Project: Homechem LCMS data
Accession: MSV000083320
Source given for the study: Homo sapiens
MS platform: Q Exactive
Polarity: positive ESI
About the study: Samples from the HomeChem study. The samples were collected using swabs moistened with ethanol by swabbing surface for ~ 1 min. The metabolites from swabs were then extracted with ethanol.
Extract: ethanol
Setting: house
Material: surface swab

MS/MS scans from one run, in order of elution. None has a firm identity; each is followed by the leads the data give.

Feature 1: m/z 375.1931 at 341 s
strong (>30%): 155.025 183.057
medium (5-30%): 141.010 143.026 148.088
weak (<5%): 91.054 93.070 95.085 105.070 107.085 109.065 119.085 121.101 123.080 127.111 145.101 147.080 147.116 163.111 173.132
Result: Tentative composition C20H32KO4+. This ion alone may not settle the call.
Peaks:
  105.070 C8H9+
  119.085 C9H11+
  141.010 C8H6K+
  143.026 C8H8K+
  155.025 C9H8K+
  183.057 C11H12K+ loss of C9H20O4

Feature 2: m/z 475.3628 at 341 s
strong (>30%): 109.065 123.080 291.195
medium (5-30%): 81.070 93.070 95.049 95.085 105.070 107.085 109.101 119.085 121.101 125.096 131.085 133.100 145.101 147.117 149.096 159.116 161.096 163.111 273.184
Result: Small ions: 163.111 C11H15O+, 159.116 C12H15+, 149.096 C10H13O+, 147.117 C11H15+, 145.101 C11H13+, 133.100 C10H13+, 131.085 C10H11+, 123.080 C8H11O+, 121.101 C9H13+, 119.085 C9H11+, 109.101 C8H13+, 109.065 C7H9O+, 107.085 C8H11+, 105.070 C8H9+, 95.085 C7H11+, 95.049 C6H7O+, 93.070 C7H9+, 81.070 C6H9+. Ranked ion formulas (unconfirmed): C26H51O7+ 0.40; C27H47N4O3+ 0.39. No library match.

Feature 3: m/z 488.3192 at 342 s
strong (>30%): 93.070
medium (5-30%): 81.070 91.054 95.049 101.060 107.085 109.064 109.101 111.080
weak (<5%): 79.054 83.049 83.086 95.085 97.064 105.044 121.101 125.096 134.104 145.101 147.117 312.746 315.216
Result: Small ions: 111.080 C7H11O+, 109.101 C8H13+, 109.064 C7H9O+, 107.085 C8H11+, 101.060 C5H9O2+, 95.049 C6H7O+, 93.070 C7H9+, 91.054 C7H7+, 81.070 C6H9+. Ranked ion formulas (unconfirmed): C25H46NO8+ 0.15. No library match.
